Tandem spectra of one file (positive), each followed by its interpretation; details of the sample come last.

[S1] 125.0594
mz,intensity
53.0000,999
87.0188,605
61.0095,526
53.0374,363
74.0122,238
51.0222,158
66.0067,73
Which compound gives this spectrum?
Ion formula probably C7H9O2+. Some main peaks are unassigned, so the spectrum may be mixed. Eluted at 1.5 min.

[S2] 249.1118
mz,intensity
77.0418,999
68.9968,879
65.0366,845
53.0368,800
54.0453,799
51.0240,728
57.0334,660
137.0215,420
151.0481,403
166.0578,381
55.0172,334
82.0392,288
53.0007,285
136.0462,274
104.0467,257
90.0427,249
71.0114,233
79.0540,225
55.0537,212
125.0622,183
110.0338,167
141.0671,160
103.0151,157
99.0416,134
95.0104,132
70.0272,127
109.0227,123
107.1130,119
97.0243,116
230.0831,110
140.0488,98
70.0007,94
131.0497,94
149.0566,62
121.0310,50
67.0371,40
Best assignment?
Likely formula C14H16O4 ([M+H]+, ion C14H17O4+). This scan alone may not settle the call. Eluted at 1.6 min.
Peaks: m/z 137.0215 C7H5O3+ | m/z 131.0497 C9H7O+ | m/z 79.0540 C6H7+ | m/z 71.0114 C3H3O2+ | m/z 68.9968 C3HO2+ | m/z 57.0334 C3H5O+ | m/z 55.0537 C4H7+ | m/z 55.0172 C3H3O+ | m/z 53.0368 C4H5+ | m/z 53.0007 C3HO+ | m/z 51.0240 C4H3+

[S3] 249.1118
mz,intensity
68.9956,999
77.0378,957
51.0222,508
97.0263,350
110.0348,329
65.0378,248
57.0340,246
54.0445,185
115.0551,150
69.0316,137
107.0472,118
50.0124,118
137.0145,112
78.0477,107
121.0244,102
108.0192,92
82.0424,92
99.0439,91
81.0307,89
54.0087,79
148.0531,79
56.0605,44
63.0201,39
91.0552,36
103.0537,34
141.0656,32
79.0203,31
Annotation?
Likely formula C14H16O4 ([M+H]+, ion C14H17O4+). Eluted at 1.6 min.
Peaks: m/z 115.0551 C9H7+ | m/z 107.0472 C7H7O+ | m/z 99.0439 C5H7O2+ | m/z 77.0378 C6H5+ | m/z 69.0316 C4H5O+ | m/z 68.9956 C3HO2+ | m/z 65.0378 C5H5+ | m/z 57.0340 C3H5O+ | m/z 51.0222 C4H3+

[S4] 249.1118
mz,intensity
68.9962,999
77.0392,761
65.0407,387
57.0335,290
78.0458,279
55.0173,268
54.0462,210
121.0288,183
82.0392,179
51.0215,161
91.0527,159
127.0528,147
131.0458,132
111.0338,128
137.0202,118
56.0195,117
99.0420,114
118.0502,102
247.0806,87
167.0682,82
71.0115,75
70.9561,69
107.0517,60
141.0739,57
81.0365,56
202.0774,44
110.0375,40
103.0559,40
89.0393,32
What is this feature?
Likely formula C14H16O4 ([M+H]+, ion C14H17O4+). Eluted at 1.6 min.
Peaks: m/z 167.0682 C9H11O3+ (loss of C5H6O) | m/z 127.0528 C10H7+ | m/z 121.0288 C7H5O2+ | m/z 91.0527 C7H7+ | m/z 77.0392 C6H5+ | m/z 71.0115 C3H3O2+ | m/z 68.9962 C3HO2+ | m/z 57.0335 C3H5O+ | m/z 55.0173 C3H3O+ | m/z 51.0215 C4H3+

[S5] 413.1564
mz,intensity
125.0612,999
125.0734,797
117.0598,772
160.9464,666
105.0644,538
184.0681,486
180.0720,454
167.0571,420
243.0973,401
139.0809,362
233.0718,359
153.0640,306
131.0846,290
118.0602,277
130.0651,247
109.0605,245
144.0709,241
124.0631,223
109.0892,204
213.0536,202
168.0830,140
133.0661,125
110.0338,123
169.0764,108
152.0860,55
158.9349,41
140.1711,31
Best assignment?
Fragments with one fitting formula: 130.0651 C9H8N+, 105.0644 C3H9N2O2+. Often a marker: 130.0651 (indole methylene); isomers are possible. Eluted at 1.6 min.

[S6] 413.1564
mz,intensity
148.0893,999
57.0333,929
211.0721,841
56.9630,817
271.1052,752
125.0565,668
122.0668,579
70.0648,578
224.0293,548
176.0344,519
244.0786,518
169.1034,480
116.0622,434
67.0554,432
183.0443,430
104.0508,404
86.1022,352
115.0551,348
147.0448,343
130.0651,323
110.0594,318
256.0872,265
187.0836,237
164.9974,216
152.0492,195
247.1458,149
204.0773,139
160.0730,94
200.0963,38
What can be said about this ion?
Fragments with one fitting formula: 130.0651 C9H8N+, 70.0648 C4H8N+, 67.0554 C5H7+, 57.0333 C3H5O+. Often a marker: 130.0651 (indole methylene), 70.0648 (proline immonium); isomers are possible. Eluted at 1.6 min.

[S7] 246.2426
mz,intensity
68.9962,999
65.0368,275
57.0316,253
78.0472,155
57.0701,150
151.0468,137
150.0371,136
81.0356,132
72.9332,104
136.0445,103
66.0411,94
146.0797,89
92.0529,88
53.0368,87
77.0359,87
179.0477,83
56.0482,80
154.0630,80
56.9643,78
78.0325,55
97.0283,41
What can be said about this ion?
Ion formula probably C14H32NO2+. This scan alone may not settle the call. Eluted at 1.6 min.

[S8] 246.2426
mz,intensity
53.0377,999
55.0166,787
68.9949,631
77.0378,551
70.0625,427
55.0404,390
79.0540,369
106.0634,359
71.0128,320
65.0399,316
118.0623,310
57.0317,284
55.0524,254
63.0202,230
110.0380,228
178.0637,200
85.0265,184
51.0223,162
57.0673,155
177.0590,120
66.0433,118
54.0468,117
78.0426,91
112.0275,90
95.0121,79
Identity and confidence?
Ion formula probably C14H32NO2+. This scan alone may not settle the call. Eluted at 1.6 min.

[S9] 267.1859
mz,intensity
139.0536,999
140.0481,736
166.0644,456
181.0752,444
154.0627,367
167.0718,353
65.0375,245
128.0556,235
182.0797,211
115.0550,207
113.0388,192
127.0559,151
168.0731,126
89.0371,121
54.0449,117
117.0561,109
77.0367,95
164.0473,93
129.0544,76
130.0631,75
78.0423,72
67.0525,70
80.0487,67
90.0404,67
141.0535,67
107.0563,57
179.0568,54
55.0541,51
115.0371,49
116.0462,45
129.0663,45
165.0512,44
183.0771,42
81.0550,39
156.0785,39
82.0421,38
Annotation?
Probably not a sample metabolite as such: calcium adduct ion, CaC14H29NO+. Eluted at 1.7 min.

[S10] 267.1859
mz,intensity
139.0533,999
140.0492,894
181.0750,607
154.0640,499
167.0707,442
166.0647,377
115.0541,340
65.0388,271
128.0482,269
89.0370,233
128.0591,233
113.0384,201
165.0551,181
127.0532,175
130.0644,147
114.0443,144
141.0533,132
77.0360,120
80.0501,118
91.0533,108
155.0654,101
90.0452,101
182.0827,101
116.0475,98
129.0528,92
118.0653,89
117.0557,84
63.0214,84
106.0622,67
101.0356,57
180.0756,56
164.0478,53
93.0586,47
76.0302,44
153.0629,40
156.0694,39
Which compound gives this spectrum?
Probably not a sample metabolite as such: calcium adduct ion, CaC14H29NO+. Eluted at 1.7 min.

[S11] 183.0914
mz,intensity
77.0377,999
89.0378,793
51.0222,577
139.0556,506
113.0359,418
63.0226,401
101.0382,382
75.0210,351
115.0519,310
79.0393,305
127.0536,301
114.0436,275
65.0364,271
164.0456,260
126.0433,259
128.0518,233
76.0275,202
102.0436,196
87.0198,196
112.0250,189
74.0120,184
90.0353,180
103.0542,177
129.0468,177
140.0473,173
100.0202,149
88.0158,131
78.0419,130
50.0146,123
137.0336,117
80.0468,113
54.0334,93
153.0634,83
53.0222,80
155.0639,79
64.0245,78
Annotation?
Ion formula C12H11N2+; adduct and structure open. This scan alone may not settle the call. Some main peaks are unassigned, so the spectrum may be mixed. Eluted at 1.7 min.

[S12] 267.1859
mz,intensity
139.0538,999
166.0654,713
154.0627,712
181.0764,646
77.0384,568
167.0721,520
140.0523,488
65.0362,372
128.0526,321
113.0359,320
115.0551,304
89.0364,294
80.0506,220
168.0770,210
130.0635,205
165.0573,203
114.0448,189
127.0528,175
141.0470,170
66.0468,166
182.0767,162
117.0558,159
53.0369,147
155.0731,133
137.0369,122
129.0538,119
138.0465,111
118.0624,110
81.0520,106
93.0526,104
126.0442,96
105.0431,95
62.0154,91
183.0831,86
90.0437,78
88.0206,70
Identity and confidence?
Probably not a sample metabolite as such: calcium adduct ion, CaC14H29NO+. Eluted at 1.7 min.

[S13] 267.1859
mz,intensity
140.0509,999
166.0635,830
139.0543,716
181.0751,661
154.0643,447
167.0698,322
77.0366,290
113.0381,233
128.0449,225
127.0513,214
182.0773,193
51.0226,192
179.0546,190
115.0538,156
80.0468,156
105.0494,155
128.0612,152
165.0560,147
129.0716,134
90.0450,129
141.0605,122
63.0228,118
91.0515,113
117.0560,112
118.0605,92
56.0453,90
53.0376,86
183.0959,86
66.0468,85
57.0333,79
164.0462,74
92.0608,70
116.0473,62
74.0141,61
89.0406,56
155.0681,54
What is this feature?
Probably not a sample metabolite as such: calcium adduct ion, CaC14H29NO+. Eluted at 1.7 min.

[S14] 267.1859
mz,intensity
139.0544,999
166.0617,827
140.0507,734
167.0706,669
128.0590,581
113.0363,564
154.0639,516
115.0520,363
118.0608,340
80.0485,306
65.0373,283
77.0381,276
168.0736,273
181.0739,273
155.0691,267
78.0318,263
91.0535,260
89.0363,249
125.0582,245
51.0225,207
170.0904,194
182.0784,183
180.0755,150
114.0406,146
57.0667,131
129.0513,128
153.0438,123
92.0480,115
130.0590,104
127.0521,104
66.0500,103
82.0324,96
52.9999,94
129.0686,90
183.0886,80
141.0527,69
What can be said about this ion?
Probably not a sample metabolite as such: calcium adduct ion, CaC14H29NO+. Eluted at 1.7 min.

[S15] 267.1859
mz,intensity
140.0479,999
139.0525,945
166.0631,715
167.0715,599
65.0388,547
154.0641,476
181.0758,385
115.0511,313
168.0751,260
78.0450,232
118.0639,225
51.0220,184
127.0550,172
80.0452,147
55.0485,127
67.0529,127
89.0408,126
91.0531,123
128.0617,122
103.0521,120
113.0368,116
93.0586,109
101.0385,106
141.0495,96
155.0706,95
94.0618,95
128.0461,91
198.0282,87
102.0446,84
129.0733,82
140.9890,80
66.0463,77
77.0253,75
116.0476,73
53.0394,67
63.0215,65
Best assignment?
Probably not a sample metabolite as such: calcium adduct ion, CaC14H29NO+. Eluted at 1.7 min.

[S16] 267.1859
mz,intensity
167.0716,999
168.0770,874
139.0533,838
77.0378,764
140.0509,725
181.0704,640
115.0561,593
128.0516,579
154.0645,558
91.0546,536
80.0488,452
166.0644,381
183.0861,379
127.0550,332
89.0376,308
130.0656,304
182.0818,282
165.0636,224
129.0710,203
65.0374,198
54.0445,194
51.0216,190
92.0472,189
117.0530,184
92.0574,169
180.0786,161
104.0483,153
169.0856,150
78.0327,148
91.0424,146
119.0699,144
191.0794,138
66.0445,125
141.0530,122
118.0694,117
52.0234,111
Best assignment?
Ion formula C18H23N2+; adduct and structure open. This scan alone may not settle the call. Eluted at 1.8 min.
Peaks: m/z 180.0786 C13H10N+ (loss of C5H13N) | m/z 166.0644 C12H8N+ | m/z 154.0645 C11H8N+ | m/z 139.0533 C11H7+ | m/z 130.0656 C9H8N+ | m/z 129.0710 C10H9+ | m/z 127.0550 C10H7+ | m/z 104.0483 C7H6N+ | m/z 91.0546 C7H7+ | m/z 89.0376 C7H5+ | m/z 80.0488 C5H6N+ | m/z 78.0327 C5H4N+ | m/z 77.0378 C6H5+ | m/z 65.0374 C5H5+ | m/z 51.0216 C4H3+

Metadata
Organism: Antarctic bacteria
Instrument: Agilent QTOF
Medium: M2
Treatment: sodium nitroprusside (SNP)
Title: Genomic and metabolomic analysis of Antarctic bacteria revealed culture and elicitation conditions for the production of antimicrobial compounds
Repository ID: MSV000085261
